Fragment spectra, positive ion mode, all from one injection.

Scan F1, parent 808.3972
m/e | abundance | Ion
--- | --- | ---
151.0005 | 41 | 
171.0285 | 15 | C7H7O5+
213.0397 | 29 | C9H9O6+
257.0279 | 18 | 
267.0132 | 16 | C11H7O8+
267.2694 | 26 | C18H35O+
285.0235 | 16 | C11H9O9+
341.3053 | 56 | C21H41O3+
383.3159 | 45 | C23H43O4+
427.3063 | 15 | C24H43O6+
437.2906 | 100 | C25H41O6+
438.2952 | 21 | 
459.2727 | 39 | C27H39O6+
469.3153 | 29 | C26H45O7+
477.2818 | 42 | 
497.3138 | 28 | 
515.3209 | 73 | C27H47O9+
516.3262 | 17 | 
519.2929 | 30 | 
557.3325 | 75 | C29H49O10+
558.3362 | 28 | 
579.3146 | 67 | C31H47O10+
Interpretation: [M+NH4]+ of C37H58O18; a weak lead is CCCCCCCCCCCCCCCCCC(=O)OCC(COC(=O)C(OC(C)=O)C(OC(C)=O)C(=O)O)OC(=O)C(OC(C)=O)C(OC(C)=O)C(=O)O or something close to it. Another ion of the same compound would help confirm this. Eluted at 533 s.

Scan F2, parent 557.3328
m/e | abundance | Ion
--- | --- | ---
85.1014 | 13 | C6H13+
95.0859 | 15 | C7H11+
109.0281 | 14 | C6H5O2+
109.1010 | 17 | C8H13+
111.1170 | 9 | C8H15+
123.1167 | 11 | C9H15+
171.0284 | 55 | C7H7O5+
189.0396 | 15 | C7H9O6+
213.0390 | 14 | C9H9O6+
267.2690 | 28 | C18H35O+
285.2799 | 8 | C18H37O2+
341.3060 | 98 | C21H41O3+
342.3091 | 27 | 
383.3162 | 29 | C23H43O4+ (C6H6O6 lost)
384.3203 | 8 | 
409.2964 | 43 | C24H41O5+ (C5H8O5 lost)
410.2989 | 10 | 
437.2907 | 100 | C25H41O6+ (C4H8O4 lost)
438.2950 | 26 | 
455.3021 | 10 | C25H43O7+ (C4H6O3 lost)
555.3163 | 34 | 
557.3318 | 9 | precursor
Interpretation: Likely formula C29H48O10 ([M+H]+, ion C29H49O10+). Eluted at 533 s.
Structure candidates for C29H50O11 [M+H-H2O]+, most likely first: CCCCCCCCCCCCCCCCCC(=O)OCC(O)COC(=O)C(OC(C)=O)C(OC(C)=O)C(=O)O 0.08 | CCCCCCCCCCCCCCCCCC(=O)OCC(CO)OC(=O)C(OC(C)=O)C(OC(C)=O)C(=O)O 0.04 | not listed 0.88

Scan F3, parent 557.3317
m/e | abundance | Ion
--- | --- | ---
85.1004 | 7 | C6H13+
97.1024 | 6 | 
123.1194 | 8 | 
171.0286 | 17 | C7H7O5+
189.0378 | 7 | 
213.0402 | 9 | C9H9O6+
215.0174 | 9 | 
223.0650 | 7 | 
267.2685 | 14 | C18H35O+
299.0606 | 15 | 
341.3049 | 66 | C21H41O3+
342.3102 | 13 | 
355.0719 | 11 | 
356.0715 | 8 | 
383.3136 | 15 | 
409.2957 | 17 | C24H41O5+ (C5H8O5 lost)
410.2980 | 7 | 
437.2906 | 62 | C25H41O6+ (C4H8O4 lost)
438.2945 | 18 | 
455.2995 | 9 | C25H43O7+ (C4H6O3 lost)
555.3111 | 100 | 
557.3316 | 12 | precursor
Interpretation: Best ion formula, uncertain: C29H49O10+. Another ion of the same compound would help confirm this. Eluted at 537 s.

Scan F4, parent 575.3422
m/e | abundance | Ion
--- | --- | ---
95.0850 | 5 | C7H11+
109.0283 | 4 | 
109.0965 | 4 | 
117.0533 | 6 | 
171.0288 | 26 | C7H7O5+
185.0404 | 3 | 
189.0407 | 5 | 
203.0538 | 6 | 
213.0395 | 17 | C9H9O6+
231.0488 | 4 | 
267.2660 | 8 | 
285.2816 | 8 | 
291.0722 | 3 | 
341.3064 | 100 | C21H41O3+
342.3102 | 17 | 
343.3121 | 4 | 
383.3167 | 30 | C23H43O4+ (C6H8O7 lost)
384.3173 | 11 | 
409.2990 | 5 | 
437.2860 | 11 | 
557.3329 | 3 | 
573.4325 | 9 | 
Interpretation: Likely formula C29H50O11 ([M+H]+, ion C29H51O11+). Class: Carboxylic acids and derivatives. Another ion of the same compound would help confirm this. Eluted at 542 s.

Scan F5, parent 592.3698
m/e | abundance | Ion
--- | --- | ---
117.0540 | 25 | C5H9O3+
123.1178 | 6 | C9H15+
159.0653 | 19 | C7H11O4+
171.0281 | 11 | C7H7O5+
185.0441 | 6 | C8H9O5+
203.0556 | 9 | C8H11O6+
213.0404 | 48 | C9H9O6+
214.0442 | 14 | 
231.0517 | 11 | 
239.2382 | 14 | C16H31O+
245.0671 | 6 | 
257.0280 | 8 | 
273.0626 | 15 | C14H11NO5+•
285.2803 | 6 | 
313.2751 | 10 | C19H37O3+
333.0836 | 9 | 
341.3066 | 44 | C21H41O3+
342.3122 | 7 | 
355.2855 | 100 | C21H39O4+
356.2888 | 35 | 
383.3131 | 7 | 
409.2618 | 6 | 
Interpretation: Likely formula C29H50O11 ([M+NH4]+, ion C29H54NO11+). Class: Carboxylic acids and derivatives. A better scan would help confirm this. Eluted at 543 s.
Structure candidates for C29H50O11 [M+NH4]+, most likely first: CCCCCCCCCCCCCCCCCC(=O)OCC(O)COC(=O)C(OC(C)=O)C(OC(C)=O)C(=O)O 0.05 | CCCCCCCCCCCCCCCCCC(=O)OCC(CO)OC(=O)C(OC(C)=O)C(OC(C)=O)C(=O)O 0.04 | CCCCCCCCCCCCCCCCCC(=O)OCC(COC(=O)CC(O)(CC(=O)O)C(=O)O)OC(C)=O (in silico) 0.03 | not listed 0.88

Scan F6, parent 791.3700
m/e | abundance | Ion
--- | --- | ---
171.0291 | 25 | C7H7O5+
203.0555 | 20 | C8H11O6+
213.0396 | 33 | C9H9O6+
267.0139 | 32 | C11H7O8+
267.2690 | 30 | C18H35O+
285.0244 | 21 | C11H9O9+
341.3055 | 77 | C21H41O3+
342.3089 | 17 | 
383.3163 | 43 | C23H43O4+
409.2957 | 16 | C24H41O5+
427.3060 | 50 | C24H43O6+
428.3094 | 13 | 
437.2904 | 100 | C25H41O6+
438.2937 | 27 | 
455.3014 | 16 | C25H43O7+
469.3166 | 60 | C26H45O7+
470.3203 | 18 | 
497.3111 | 21 | C27H45O8+
515.3219 | 84 | C27H47O9+
516.3251 | 26 | 
557.3323 | 44 | C29H49O10+
558.3359 | 14 | 
Interpretation: [M+H]+ of C37H58O18; a weak lead is CCCCCCCCCCCCCCCCCC(=O)OCC(COC(=O)C(OC(C)=O)C(OC(C)=O)C(=O)O)OC(=O)C(OC(C)=O)C(OC(C)=O)C(=O)O or something close to it. Class: Carboxylic acids and derivatives. Eluted at 543 s.
Structure candidates for C37H58O18 [M+H]+, most likely first: CCCCCCCCCCCCCCCCCC(=O)OCC(COC(=O)C(OC(C)=O)C(OC(C)=O)C(=O)O)OC(=O)C(OC(C)=O)C(OC(C)=O)C(=O)O 0.56 | not listed 0.44

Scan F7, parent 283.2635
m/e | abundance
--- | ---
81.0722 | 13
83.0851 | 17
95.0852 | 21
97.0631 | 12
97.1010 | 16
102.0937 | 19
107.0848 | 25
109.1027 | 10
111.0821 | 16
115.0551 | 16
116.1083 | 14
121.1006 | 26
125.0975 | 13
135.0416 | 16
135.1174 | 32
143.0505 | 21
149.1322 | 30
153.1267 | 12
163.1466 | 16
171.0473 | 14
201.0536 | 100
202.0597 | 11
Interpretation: Composition C18H35O2+; not identified further. Eluted at 544 s.

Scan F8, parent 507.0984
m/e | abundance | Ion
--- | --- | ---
117.0562 | 4 | 
161.0445 | 5 | C6H9O5+
171.0282 | 24 | C7H7O5+
172.0341 | 4 | 
185.0452 | 6 | C8H9O5+
189.0404 | 7 | C7H9O6+
199.0250 | 6 | 
203.0542 | 12 | C8H11O6+
213.0382 | 27 | 
231.0469 | 5 | 
239.0187 | 15 | C10H7O7+
257.0288 | 12 | C10H9O8+
267.0129 | 100 | C11H7O8+
268.0135 | 10 | 
285.0238 | 31 | C11H9O9+
299.0421 | 4 | 
317.0509 | 3 | 
Interpretation: Likely formula C19H22O16 ([M+H]+, ion C19H23O16+). Eluted at 545 s.

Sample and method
Source given for the study: food metagenome
Acquired on: maXis
Method: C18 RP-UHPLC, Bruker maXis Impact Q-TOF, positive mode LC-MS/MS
Material: food and beverage
Extract: ethanol
Title: Global Foodomics dataset 3500
